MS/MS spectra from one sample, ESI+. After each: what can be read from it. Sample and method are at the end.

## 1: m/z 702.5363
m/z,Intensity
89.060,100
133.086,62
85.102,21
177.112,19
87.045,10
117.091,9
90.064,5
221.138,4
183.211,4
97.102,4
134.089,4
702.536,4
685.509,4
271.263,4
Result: C35H76NO12+; most likely C35H72O12 as [M+NH4]+. No structure assigned. Estimated probability 0.80. tR 335 s.
Possible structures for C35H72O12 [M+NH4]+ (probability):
CCCCCCCCCCCCCOCCOCCOCCOCCOCCOCCOCCOCCOCCOCCOCCO: 47%
CC(C)CCCCCCCCCCOCCOCCOCCOCCOCCOCCOCCOCCOCCOCCOCCO: 4%
something else: 49%
Fragment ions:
702.536 precursor
221.138 C10H21O5+
183.211 C13H27+
177.112 C8H17O4+
117.091 C6H13O2+
97.102 C7H13+
89.060 C4H9O2+
87.045 C4H7O2+
85.102 C6H13+

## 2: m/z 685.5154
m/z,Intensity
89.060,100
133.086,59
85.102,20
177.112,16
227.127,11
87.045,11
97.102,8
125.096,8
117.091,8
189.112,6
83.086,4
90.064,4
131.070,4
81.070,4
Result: By mass alone: 117.091 C6H13O2+, 97.102 C7H13+, 89.060 C4H9O2+, 87.045 C4H7O2+, 85.102 C6H13+. Possible markers: 89.060 (polyethylene glycol unit). tR 335 s.

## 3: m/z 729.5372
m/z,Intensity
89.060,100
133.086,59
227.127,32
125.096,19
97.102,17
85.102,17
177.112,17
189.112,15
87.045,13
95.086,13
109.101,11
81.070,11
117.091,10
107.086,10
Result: Ion formula probably C37H77O13+. A better scan would help confirm this. Estimated probability 0.59. tR 336 s.
Possible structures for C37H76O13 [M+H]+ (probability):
CCCCCCCCCCCCCOCCOCCOCCOCCOCCOCCOCCOCCOCCOCCOCCOCCO: 21%
something else: 79%
Fragment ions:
227.127 C12H19O4+
189.112 C9H17O4+
177.112 C8H17O4+
117.091 C6H13O2+
109.101 C8H13+
107.086 C8H11+
97.102 C7H13+
95.086 C7H11+
89.060 C4H9O2+
87.045 C4H7O2+
85.102 C6H13+
81.070 C6H9+

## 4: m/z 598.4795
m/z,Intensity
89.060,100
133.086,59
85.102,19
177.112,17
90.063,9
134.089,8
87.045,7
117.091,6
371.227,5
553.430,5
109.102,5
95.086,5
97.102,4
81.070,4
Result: By mass alone: 117.091 C6H13O2+, 89.060 C4H9O2+, 87.045 C4H7O2+, 85.102 C6H13+. Possible markers: 89.060 (polyethylene glycol unit). tR 336 s.

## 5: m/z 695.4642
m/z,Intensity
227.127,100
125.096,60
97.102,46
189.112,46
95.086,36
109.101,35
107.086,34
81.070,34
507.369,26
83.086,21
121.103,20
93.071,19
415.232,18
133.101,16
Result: By mass alone: 109.101 C8H13+, 107.086 C8H11+, 97.102 C7H13+, 95.086 C7H11+, 83.086 C6H11+, 81.070 C6H9+. tR 337 s.

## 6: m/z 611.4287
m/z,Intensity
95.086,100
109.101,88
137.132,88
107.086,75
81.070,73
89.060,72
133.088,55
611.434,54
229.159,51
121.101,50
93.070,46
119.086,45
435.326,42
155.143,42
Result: Ion formula probably C38H59O6+. A better scan would help confirm this. Estimated probability 0.71. tR 337 s.
Fragment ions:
611.434 precursor
435.326 C30H43O2+
229.159 C16H21O+
155.143 C10H19O+
137.132 C10H17+
119.086 C9H11+
109.101 C8H13+
107.086 C8H11+
95.086 C7H11+
93.070 C7H9+
81.070 C6H9+

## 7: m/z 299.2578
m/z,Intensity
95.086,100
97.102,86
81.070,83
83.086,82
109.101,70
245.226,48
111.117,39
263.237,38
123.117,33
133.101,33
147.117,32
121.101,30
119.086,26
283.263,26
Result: C18H35O3+; most likely C18H34O3 as [M+H]+. No structure assigned. Estimated probability 0.80. tR 337 s.
Possible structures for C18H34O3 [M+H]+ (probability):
FA 18:1+1O, CCCCCCCCC1OC1CCCCCCCC(=O)O: 31%
10-Oxooctadecanoic acid, CCCCCCCCC(=O)CCCCCCCCC(=O)O: 5%
12-Oxooctadecanoic acid, CCCCCCC(=O)CCCCCCCCCCC(=O)O: 4%
something else: 60%
Fragment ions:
263.237 C18H31O+ loss of 2 H2O
245.226 C18H29+ loss of 3 H2O
147.117 C11H15+
123.117 C9H15+
119.086 C9H11+
111.117 C8H15+
109.101 C8H13+
97.102 C7H13+
95.086 C7H11+
83.086 C6H11+
81.070 C6H9+

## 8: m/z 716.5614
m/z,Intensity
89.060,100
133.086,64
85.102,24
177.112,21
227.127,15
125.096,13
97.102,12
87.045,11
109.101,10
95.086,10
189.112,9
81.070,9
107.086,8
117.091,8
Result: By mass alone: 117.091 C6H13O2+, 109.101 C8H13+, 107.086 C8H11+, 97.102 C7H13+, 95.086 C7H11+, 89.060 C4H9O2+, 87.045 C4H7O2+, 85.102 C6H13+, 81.070 C6H9+. Possible markers: 89.060 (polyethylene glycol unit). tR 338 s.

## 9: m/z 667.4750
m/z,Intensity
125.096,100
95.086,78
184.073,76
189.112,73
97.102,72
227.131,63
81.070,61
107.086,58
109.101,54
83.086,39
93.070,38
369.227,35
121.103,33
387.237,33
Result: By mass alone: 109.101 C8H13+, 107.086 C8H11+, 97.102 C7H13+, 95.086 C7H11+, 93.070 C7H9+, 83.086 C6H11+, 81.070 C6H9+. tR 338 s.

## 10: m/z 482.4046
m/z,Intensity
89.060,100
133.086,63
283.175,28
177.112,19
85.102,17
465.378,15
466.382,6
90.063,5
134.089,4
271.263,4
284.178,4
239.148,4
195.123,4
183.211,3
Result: C25H56NO7+; most likely C25H52O7 as [M+NH4]+. No structure assigned. Likely class: Organooxygen compounds. Estimated probability 0.86. tR 339 s.
Possible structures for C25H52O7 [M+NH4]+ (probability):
CCCCCCCCCCCCCOCCOCCOCCOCCOCCOCCO: 27%
CCCCCCCCCCCC(C)OCCOCCOCCOCCOCCOCCO (in silico): 8%
something else: 65%
Fragment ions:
465.378 C25H53O7+ loss of NH3
283.175 C12H27O7+
85.102 C6H13+

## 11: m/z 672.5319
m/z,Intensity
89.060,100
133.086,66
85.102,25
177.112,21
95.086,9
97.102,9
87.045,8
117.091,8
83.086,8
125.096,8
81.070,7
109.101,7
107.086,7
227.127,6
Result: By mass alone: 117.091 C6H13O2+, 109.101 C8H13+, 107.086 C8H11+, 97.102 C7H13+, 95.086 C7H11+, 89.060 C4H9O2+, 87.045 C4H7O2+, 85.102 C6H13+, 83.086 C6H11+, 81.070 C6H9+. Possible markers: 89.060 (polyethylene glycol unit). tR 339 s.

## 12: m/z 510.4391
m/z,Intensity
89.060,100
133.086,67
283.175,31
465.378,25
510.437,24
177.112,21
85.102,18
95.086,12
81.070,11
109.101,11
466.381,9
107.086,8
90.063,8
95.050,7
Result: C27H60NO7+; most likely C27H56O7 as [M+NH4]+. No structure assigned. A better scan would help confirm this. Estimated probability 0.82. tR 340 s.
Possible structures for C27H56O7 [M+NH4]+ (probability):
CCCCCCCCCCCCCCCOCCOCCOCCOCCOCCOCCO: 37%
something else: 63%
Fragment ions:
510.437 precursor
465.378 C25H53O7+ loss of C2H7N
283.175 C12H27O7+
109.101 C8H13+
107.086 C8H11+
95.086 C7H11+
95.050 C6H7O+
85.102 C6H13+
81.070 C6H9+

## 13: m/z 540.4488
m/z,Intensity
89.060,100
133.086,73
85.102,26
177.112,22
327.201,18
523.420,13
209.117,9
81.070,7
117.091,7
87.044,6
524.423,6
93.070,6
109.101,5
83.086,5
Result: [M+NH4]+ of C28H58O8; a weak lead is CCCCCCCCCCCCCCOCCOCCOCCOCCOCCOCCOCCO or something close to it. Likely class: Organooxygen compounds. Estimated probability 0.51. tR 341 s.
Possible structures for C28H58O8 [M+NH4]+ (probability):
CCCCCCCCCCCCCCOCCOCCOCCOCCOCCOCCOCCO: 51%
something else: 49%
Fragment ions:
523.420 C28H59O8+ loss of NH3
327.201 C14H31O8+
209.117 C12H17O3+
117.091 C6H13O2+
109.101 C8H13+
93.070 C7H9+
87.044 C4H7O2+
85.102 C6H13+
83.086 C6H11+
81.070 C6H9+

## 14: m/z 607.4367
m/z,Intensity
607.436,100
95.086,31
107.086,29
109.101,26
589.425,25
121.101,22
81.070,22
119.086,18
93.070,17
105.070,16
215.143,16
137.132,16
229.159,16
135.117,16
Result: Formula candidates: C39H59O5+ (score 0.86, explains 96%). Under C39H59O5+: fragments: 589.425 C39H57O4+, 229.159 C16H21O+, 215.143 C15H19O+, 137.132 C10H17+, 135.117 C10H15+, 119.086 C9H11+, 109.101 C8H13+, 107.086 C8H11+, 105.070 C8H9+, 95.086 C7H11+, 93.070 C7H9+, 81.070 C6H9+. tR 342 s.

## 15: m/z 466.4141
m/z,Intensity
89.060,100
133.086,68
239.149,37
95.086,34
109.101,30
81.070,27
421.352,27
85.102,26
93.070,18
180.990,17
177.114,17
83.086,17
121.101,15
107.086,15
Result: By mass alone: 109.101 C8H13+, 107.086 C8H11+, 95.086 C7H11+, 93.070 C7H9+, 89.060 C4H9O2+, 85.102 C6H13+, 83.086 C6H11+, 81.070 C6H9+. Possible markers: 89.060 (polyethylene glycol unit). tR 342 s.

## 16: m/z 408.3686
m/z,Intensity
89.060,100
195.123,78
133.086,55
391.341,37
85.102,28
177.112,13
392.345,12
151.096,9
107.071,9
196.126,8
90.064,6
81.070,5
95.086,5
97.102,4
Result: [M+NH4]+ of C22H46O5; a weak lead is 2-[2-[2-(2-tetradecoxyethoxy)ethoxy]ethoxy]ethanol, CCCCCCCCCCCCCCOCCOCCOCCOCCO or something close to it. Likely class: Organooxygen compounds. Estimated probability 0.69. tR 342 s.
Possible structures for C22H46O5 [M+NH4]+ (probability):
2-[2-[2-(2-tetradecoxyethoxy)ethoxy]ethoxy]ethanol, CCCCCCCCCCCCCCOCCOCCOCCOCCO: 69%
something else: 31%
Fragment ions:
391.341 C22H47O5+ loss of NH3
195.123 C8H19O5+
151.096 C6H15O4+
107.071 C4H11O3+
97.102 C7H13+
95.086 C7H11+
85.102 C6H13+
81.070 C6H9+

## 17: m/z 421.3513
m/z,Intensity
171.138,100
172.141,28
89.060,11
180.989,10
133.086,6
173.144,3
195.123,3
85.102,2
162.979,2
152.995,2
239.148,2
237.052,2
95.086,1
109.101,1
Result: C23H49O6+; most likely C23H48O6 as [M+H]+. No structure assigned. Estimated probability 0.74. tR 342 s.
Possible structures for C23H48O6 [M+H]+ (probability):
2-[2-[2-[2-(2-tridecoxyethoxy)ethoxy]ethoxy]ethoxy]ethanol, CCCCCCCCCCCCCOCCOCCOCCOCCOCCO: 26%
something else: 74%
Fragment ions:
171.138 C10H19O2+

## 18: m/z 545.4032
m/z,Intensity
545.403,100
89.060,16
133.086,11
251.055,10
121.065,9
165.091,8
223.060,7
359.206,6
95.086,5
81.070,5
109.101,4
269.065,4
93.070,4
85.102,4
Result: Ion formula probably C28H58NaO8+. This ion alone may not settle the call. Estimated probability 0.65. tR 343 s.
Fragment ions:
545.403 precursor
165.091 C10H13O2+
121.065 C8H9O+
109.101 C8H13+
95.086 C7H11+
93.070 C7H9+
85.102 C6H13+
81.070 C6H9+

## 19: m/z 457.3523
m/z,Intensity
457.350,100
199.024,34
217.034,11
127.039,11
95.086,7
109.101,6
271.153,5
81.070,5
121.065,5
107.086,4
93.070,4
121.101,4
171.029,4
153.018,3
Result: By mass alone: 127.039 C6H7O3+, 121.065 C8H9O+, 109.101 C8H13+, 107.086 C8H11+, 95.086 C7H11+, 93.070 C7H9+, 81.070 C6H9+. tR 343 s.

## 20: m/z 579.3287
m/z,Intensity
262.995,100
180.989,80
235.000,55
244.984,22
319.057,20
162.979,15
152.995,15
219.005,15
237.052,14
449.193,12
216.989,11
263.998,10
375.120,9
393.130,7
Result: C28H52O10P+; most likely C28H51O10P as [M+H]+. No structure assigned. Estimated probability 0.86. tR 343 s.
Possible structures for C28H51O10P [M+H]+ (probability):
CCCCOC(=O)CC(C(=O)OCCCC)P(=O)(OCCCC)C(CC(=O)OCCCC)C(=O)OCCCC (in silico): 18%
something else: 82%
Fragment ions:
449.193 C20H34O9P+
393.130 C16H26O9P+
262.995 C8H8O8P+
244.984 C8H6O7P+
237.052 C8H14O6P+
235.000 C7H8O7P+
219.005 C7H8O6P+
216.989 C7H6O6P+
180.989 C4H6O6P+
162.979 C4H4O5P+
152.995 C3H6O5P+

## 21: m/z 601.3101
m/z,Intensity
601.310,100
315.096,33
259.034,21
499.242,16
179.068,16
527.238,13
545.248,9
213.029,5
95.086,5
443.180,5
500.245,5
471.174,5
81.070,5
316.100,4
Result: C28H51NaO10P+; most likely C28H51O10P as [M+Na]+. No structure assigned. A better scan would help confirm this. Estimated probability 0.77. tR 343 s.
Fragment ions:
601.310 precursor
545.248 C24H43NaO10P+ loss of C4H8
527.238 C24H41NaO9P+ loss of C4H10O
499.242 C23H41NaO8P+
471.174 C20H33NaO9P+
443.180 C19H33NaO8P+
315.096 C12H21NaO6P+
259.034 C8H13NaO6P+
213.029 C7H11NaO4P+
179.068 C8H12NaO3+
95.086 C7H11+
81.070 C6H9+

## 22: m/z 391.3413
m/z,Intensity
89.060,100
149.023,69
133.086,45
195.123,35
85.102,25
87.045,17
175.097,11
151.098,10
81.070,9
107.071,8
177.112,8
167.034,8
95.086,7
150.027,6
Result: [M+H]+ of C22H46O5; a weak lead is 2-[2-[2-(2-tetradecoxyethoxy)ethoxy]ethoxy]ethanol, CCCCCCCCCCCCCCOCCOCCOCCOCCO or something close to it. Likely class: Organooxygen compounds. Estimated probability 0.68. tR 343 s.
Possible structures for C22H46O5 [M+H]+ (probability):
2-[2-[2-(2-tetradecoxyethoxy)ethoxy]ethoxy]ethanol, CCCCCCCCCCCCCCOCCOCCOCCOCCO: 68%
something else: 32%
Fragment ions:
195.123 C8H19O5+
175.097 C8H15O4+
107.071 C4H11O3+
95.086 C7H11+
87.045 C4H7O2+
85.102 C6H13+
81.070 C6H9+

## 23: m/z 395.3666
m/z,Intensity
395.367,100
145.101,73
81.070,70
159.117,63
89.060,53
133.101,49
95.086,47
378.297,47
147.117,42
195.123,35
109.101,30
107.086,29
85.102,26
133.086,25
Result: C29H47+; most likely C29H50O2 as [M+H-2H2O]+. No structure assigned. Likely class: Steroids and steroid derivatives. Estimated probability 0.83. tR 344 s.
Fragment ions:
395.367 precursor
159.117 C12H15+
147.117 C11H15+
145.101 C11H13+
109.101 C8H13+
107.086 C8H11+
95.086 C7H11+
85.102 C6H13+
81.070 C6H9+

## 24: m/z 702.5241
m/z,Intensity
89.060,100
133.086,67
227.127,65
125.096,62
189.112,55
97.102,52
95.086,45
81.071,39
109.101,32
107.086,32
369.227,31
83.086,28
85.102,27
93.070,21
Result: By mass alone: 109.101 C8H13+, 107.086 C8H11+, 97.102 C7H13+, 95.086 C7H11+, 93.070 C7H9+, 89.060 C4H9O2+, 85.102 C6H13+, 83.086 C6H11+, 81.071 C6H9+. Possible markers: 89.060 (polyethylene glycol unit). tR 346 s.

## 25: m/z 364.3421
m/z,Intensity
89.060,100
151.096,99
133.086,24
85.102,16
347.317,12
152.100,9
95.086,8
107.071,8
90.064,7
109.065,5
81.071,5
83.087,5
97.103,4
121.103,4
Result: [M+NH4]+ of C20H42O4; a weak lead is 2-[2-(2-tetradecoxyethoxy)ethoxy]ethanol, CCCCCCCCCCCCCCOCCOCCOCCO or something close to it. Likely class: Organooxygen compounds. Estimated probability 0.59. tR 347 s.
Possible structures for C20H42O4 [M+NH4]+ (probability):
2-[2-(2-tetradecoxyethoxy)ethoxy]ethanol, CCCCCCCCCCCCCCOCCOCCOCCO: 59%
something else: 41%
Fragment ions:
151.096 C6H15O4+
109.065 C7H9O+
107.071 C4H11O3+
95.086 C7H11+
85.102 C6H13+
81.071 C6H9+

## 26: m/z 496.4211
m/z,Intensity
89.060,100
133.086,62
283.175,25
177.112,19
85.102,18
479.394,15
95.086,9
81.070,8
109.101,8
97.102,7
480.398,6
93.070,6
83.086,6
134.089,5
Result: Ion formula probably C26H58NO7+. Estimated probability 0.67. tR 347 s.
Possible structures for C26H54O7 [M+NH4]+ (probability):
3,6,9,12,15,18-Hexaoxadotriacontan-1-ol, CCCCCCCCCCCCCCOCCOCCOCCOCCOCCOCCO: 41%
something else: 59%
Fragment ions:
479.394 C26H55O7+ loss of NH3
283.175 C12H27O7+
109.101 C8H13+
97.102 C7H13+
95.086 C7H11+
93.070 C7H9+
85.102 C6H13+
83.086 C6H11+
81.070 C6H9+

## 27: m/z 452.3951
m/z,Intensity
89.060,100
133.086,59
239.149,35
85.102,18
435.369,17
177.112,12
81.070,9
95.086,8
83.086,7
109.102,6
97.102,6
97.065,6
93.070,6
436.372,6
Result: [M+NH4]+ of C24H50O6; a weak lead is CCCCCCCCCCCCCCOCCOCCOCCOCCOCCO or something close to it. Likely class: Organooxygen compounds. Estimated probability 0.53. tR 347 s.
Possible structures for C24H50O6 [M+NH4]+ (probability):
CCCCCCCCCCCCCCOCCOCCOCCOCCOCCO: 53%
something else: 47%
Fragment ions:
435.369 C24H51O6+ loss of NH3
239.149 C10H23O6+
109.102 C8H13+
97.102 C7H13+
97.065 C6H9O+
95.086 C7H11+
93.070 C7H9+
85.102 C6H13+
83.086 C6H11+
81.070 C6H9+

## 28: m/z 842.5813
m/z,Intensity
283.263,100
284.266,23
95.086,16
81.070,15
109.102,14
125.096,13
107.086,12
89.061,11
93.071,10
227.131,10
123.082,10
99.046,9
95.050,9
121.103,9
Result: Ion formula probably C40H85NNaO15+. This ion alone may not settle the call. Estimated probability 0.61. tR 348 s.
Fragment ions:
283.263 C18H35O2+
109.102 C8H13+
107.086 C8H11+
95.086 C7H11+
95.050 C6H7O+
81.070 C6H9+

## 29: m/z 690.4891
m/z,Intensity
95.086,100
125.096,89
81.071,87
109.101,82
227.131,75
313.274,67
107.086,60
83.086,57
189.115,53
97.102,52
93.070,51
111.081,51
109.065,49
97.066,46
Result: Formula candidates: C47H64NO3+ (score 0.21, explains 87%). By mass alone: 111.081 C7H11O+, 109.101 C8H13+, 109.065 C7H9O+, 107.086 C8H11+, 97.102 C7H13+, 95.086 C7H11+, 93.070 C7H9+, 83.086 C6H11+, 81.071 C6H9+. tR 349 s.

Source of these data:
Source given for the study: Bike
Acquired on: Q Exactive
Preparation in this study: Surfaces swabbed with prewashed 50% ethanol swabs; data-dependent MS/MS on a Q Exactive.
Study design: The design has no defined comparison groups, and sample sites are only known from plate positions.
Material: swab of bike, helmet or lock surface
Extract: 50% ethanol swab
Setting: bike and helmet surfaces
Title: Wide MS Course Human Habitat Group 1
